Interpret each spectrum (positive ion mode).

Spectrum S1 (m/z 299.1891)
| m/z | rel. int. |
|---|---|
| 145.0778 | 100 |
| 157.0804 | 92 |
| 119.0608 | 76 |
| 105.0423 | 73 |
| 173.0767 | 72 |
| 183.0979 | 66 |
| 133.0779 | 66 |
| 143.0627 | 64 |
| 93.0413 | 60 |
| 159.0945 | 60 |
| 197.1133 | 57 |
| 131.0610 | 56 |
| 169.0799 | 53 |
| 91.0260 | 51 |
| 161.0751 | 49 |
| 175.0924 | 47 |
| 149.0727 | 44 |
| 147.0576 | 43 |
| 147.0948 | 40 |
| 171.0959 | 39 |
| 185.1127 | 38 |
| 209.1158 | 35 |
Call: Not annotated. It comes off at 0.9 min.

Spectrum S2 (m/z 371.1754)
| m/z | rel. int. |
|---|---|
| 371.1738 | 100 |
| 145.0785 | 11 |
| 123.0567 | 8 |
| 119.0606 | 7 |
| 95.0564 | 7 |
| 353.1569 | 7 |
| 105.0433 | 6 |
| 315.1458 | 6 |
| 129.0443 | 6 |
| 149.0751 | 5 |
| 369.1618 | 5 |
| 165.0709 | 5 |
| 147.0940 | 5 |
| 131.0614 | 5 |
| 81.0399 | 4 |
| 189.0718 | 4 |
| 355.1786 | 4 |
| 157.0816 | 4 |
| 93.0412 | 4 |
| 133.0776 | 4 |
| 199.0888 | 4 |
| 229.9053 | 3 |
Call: By mass alone: 129.0443 C8H5N2+, 119.0606 C7H7N2+. It comes off at 0.9 min.

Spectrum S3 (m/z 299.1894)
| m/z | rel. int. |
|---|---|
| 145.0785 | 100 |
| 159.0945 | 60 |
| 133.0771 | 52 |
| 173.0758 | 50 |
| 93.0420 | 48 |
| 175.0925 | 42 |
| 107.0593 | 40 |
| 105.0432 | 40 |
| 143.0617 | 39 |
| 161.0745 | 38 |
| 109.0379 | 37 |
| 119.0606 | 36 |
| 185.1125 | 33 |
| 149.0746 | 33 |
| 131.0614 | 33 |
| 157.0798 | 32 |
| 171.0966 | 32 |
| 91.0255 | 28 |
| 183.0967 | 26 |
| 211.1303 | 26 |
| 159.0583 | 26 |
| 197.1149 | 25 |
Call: Unknown. It comes off at 0.9 min.

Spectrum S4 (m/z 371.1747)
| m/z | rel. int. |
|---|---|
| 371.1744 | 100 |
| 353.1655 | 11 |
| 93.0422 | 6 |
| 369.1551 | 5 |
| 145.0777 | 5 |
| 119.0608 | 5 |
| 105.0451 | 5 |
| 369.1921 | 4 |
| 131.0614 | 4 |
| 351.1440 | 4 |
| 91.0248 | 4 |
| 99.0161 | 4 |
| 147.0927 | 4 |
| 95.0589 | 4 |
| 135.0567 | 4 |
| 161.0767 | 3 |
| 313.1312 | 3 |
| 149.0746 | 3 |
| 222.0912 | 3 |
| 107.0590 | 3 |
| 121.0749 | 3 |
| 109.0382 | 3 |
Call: By mass alone: 119.0608 C7H7N2+, 105.0451 C6H5N2+. It comes off at 1.0 min.

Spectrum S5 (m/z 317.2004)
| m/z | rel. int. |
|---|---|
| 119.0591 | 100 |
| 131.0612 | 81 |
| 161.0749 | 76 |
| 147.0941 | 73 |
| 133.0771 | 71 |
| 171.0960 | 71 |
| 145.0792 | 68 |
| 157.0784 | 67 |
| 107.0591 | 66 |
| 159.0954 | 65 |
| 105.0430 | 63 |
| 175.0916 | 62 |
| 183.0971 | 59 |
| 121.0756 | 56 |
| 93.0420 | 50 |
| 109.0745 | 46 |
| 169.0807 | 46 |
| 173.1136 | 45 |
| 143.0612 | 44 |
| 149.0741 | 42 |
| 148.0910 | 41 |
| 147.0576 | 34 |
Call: No annotation. It comes off at 1.0 min.

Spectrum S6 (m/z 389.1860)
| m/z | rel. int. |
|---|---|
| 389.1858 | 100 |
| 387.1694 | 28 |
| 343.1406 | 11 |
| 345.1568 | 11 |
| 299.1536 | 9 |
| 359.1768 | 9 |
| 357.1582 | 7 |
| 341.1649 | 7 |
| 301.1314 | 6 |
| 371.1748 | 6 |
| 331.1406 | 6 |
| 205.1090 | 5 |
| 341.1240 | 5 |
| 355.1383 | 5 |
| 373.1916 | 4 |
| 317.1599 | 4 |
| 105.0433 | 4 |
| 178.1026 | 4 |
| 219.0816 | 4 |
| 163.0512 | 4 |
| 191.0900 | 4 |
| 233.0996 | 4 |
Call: Neutral losses: H2O to 371.1748, CH4O to 357.1582. It comes off at 1.0 min.

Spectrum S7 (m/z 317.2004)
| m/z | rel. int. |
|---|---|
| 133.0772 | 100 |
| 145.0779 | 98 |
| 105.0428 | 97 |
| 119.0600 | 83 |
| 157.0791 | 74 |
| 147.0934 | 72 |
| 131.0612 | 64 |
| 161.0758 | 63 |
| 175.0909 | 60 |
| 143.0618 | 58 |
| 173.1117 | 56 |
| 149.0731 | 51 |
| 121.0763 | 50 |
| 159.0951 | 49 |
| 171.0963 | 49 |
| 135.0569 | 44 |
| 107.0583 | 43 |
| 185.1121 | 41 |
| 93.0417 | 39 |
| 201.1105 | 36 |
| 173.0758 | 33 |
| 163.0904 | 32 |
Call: By mass alone: 119.0600 C7H7N2+. It comes off at 1.0 min.

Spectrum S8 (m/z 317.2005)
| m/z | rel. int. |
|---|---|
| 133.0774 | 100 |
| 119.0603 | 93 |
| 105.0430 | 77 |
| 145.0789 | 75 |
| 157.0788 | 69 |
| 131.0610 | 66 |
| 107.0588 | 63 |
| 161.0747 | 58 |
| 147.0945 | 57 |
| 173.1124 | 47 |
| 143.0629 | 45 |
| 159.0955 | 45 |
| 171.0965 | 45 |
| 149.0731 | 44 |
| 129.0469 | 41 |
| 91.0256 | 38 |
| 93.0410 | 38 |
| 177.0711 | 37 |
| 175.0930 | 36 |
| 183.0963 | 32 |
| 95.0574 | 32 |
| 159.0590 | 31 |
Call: By mass alone: 119.0603 C7H7N2+. It comes off at 1.0 min.

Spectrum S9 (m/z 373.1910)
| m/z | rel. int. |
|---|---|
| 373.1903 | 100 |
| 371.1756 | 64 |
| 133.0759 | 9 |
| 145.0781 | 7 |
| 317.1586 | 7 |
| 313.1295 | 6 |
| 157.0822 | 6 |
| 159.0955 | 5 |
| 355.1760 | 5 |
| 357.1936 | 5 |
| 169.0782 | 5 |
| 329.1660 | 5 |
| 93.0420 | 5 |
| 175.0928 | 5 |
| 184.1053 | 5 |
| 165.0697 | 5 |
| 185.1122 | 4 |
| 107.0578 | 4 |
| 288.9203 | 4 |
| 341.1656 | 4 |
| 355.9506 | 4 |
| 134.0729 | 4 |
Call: No annotation. It comes off at 1.1 min.

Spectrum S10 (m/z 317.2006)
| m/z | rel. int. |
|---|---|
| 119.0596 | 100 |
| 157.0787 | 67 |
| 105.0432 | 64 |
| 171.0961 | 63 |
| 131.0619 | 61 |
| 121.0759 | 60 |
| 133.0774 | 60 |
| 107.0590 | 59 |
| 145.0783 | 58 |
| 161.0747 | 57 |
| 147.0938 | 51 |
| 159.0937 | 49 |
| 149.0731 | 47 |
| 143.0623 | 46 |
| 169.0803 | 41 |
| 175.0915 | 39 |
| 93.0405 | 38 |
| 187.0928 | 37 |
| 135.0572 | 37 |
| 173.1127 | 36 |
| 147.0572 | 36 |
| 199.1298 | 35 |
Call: No confident match or formula. It comes off at 1.1 min.

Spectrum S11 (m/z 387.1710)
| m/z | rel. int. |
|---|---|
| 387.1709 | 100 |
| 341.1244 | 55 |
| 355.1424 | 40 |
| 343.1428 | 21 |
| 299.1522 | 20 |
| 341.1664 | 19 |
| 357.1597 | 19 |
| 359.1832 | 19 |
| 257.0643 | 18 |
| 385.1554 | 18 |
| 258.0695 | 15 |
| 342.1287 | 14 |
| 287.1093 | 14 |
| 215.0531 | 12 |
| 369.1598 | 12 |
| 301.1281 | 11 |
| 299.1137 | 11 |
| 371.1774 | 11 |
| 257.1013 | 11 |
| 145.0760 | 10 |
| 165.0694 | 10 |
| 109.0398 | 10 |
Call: Tentative composition C24H23N2O3+. This scan alone may not settle the call. It comes off at 1.1 min.

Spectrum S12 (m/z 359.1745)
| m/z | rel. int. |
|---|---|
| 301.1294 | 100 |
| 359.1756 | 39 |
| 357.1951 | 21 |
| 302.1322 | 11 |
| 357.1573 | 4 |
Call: Reads as metal adduct ion. It comes off at 1.1 min.

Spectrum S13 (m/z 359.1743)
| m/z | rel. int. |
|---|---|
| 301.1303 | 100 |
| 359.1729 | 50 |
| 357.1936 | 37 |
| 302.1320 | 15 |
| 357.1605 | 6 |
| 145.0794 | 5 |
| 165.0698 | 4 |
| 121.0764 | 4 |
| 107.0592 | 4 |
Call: Reads as metal adduct ion. It comes off at 1.1 min.

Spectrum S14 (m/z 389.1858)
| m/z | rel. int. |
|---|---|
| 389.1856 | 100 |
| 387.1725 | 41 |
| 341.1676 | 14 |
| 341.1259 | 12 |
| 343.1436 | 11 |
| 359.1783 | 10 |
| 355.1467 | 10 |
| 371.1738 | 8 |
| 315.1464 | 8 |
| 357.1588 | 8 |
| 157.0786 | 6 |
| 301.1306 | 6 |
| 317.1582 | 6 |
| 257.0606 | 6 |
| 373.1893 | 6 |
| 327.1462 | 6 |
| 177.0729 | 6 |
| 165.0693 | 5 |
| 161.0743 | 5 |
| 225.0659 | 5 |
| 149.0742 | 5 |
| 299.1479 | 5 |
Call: Neutral losses: H2O to 371.1738, CH4O to 357.1588, C2H6O to 343.1436. It comes off at 1.2 min.

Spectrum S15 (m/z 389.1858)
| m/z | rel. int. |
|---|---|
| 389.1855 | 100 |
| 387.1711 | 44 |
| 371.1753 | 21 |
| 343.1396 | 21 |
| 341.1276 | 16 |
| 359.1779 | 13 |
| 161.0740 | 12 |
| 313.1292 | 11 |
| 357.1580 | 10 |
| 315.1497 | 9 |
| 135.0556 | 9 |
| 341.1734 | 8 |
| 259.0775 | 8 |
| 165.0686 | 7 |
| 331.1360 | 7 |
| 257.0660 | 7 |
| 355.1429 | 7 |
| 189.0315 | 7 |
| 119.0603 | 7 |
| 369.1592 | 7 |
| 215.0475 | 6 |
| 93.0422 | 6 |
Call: Neutral losses: H2O to 371.1753, CH4O to 357.1580. By mass alone: 119.0603 C7H7N2+. It comes off at 1.2 min.

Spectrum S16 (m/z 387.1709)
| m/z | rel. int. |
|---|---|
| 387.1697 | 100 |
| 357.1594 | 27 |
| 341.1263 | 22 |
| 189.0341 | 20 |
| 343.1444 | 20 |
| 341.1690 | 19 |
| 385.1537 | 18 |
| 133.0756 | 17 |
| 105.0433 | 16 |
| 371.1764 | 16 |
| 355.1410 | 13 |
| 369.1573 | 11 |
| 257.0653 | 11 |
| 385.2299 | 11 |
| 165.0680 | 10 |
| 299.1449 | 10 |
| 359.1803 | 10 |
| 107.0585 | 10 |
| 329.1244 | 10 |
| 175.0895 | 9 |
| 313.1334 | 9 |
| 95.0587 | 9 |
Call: Tentative composition C24H23N2O3+. It comes off at 1.2 min.

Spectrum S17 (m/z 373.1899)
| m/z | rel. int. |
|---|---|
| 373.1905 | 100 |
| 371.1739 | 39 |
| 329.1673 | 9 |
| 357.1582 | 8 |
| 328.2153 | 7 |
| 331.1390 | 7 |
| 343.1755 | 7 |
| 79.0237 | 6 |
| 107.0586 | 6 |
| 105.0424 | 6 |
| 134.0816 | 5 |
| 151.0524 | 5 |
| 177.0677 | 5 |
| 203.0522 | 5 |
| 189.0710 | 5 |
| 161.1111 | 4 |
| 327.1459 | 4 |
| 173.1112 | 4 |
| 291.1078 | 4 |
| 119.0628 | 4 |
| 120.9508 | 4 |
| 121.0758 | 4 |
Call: By mass alone: 134.0816 C5H12NO3+. It comes off at 1.2 min.

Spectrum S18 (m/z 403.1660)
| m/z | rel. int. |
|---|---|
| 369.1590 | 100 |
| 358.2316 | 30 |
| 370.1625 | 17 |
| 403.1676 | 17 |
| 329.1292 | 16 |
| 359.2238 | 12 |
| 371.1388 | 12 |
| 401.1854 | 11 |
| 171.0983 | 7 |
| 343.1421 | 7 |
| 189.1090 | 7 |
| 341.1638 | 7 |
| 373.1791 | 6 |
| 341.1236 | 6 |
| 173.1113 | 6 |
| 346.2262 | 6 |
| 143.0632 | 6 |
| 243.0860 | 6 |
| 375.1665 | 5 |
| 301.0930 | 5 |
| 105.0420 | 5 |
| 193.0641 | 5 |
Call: Tentative composition C24H23N2O4+. It comes off at 1.2 min.

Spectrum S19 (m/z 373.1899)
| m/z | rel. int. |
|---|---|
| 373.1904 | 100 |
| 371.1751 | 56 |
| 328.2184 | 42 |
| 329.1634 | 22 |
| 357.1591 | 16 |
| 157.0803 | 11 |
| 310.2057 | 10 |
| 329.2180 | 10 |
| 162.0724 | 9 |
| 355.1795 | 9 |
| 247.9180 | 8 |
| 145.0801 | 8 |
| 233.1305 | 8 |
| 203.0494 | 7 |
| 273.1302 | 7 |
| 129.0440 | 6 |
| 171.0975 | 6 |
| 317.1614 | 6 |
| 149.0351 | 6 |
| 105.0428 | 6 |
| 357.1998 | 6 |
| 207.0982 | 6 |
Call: Neutral losses: H2O to 355.1795. It comes off at 1.2 min.

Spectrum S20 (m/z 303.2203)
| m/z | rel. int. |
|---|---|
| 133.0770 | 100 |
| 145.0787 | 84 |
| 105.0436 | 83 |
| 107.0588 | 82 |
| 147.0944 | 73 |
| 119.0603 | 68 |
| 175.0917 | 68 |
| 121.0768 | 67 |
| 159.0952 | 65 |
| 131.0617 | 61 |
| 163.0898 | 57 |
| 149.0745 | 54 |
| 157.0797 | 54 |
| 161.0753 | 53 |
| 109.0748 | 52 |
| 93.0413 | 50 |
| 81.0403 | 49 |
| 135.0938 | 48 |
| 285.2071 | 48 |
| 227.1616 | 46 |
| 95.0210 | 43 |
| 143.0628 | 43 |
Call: Not annotated. It comes off at 1.3 min.

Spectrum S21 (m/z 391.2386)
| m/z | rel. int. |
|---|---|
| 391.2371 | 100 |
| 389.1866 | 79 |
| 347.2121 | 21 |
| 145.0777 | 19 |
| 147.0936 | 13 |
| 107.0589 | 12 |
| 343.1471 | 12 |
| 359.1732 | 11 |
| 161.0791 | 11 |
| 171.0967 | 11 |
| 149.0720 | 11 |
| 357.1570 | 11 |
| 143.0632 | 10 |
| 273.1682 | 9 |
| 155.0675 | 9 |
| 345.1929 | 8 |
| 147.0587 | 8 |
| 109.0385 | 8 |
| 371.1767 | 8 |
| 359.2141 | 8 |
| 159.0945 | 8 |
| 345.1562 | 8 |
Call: Not annotated. It comes off at 1.3 min.

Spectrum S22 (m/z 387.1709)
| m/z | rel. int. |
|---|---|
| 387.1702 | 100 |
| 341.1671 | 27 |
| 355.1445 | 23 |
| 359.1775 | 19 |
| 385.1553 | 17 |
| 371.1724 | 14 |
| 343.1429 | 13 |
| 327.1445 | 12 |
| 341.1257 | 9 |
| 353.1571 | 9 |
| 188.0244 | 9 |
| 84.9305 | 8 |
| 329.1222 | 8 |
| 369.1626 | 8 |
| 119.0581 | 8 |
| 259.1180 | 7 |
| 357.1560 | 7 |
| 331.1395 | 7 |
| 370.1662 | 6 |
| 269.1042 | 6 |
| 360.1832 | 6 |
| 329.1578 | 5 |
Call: Tentative composition C24H23N2O3+. It comes off at 1.3 min.

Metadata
Organism: Sarcophyton trocheliophorum
MS platform: maXis
Study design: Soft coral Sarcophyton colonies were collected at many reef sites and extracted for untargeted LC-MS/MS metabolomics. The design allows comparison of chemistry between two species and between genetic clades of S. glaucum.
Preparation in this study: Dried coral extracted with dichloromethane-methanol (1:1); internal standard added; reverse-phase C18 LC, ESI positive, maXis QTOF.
This injection: method: C18 reverse phase, ESI positive, maXis; extract: dichloromethane-methanol (1:1); material: soft coral tissue, dried; latitude and longitude as deposited: 7.08 N, 134.26 E
Data set: Sarcophyton coral samples from Palau
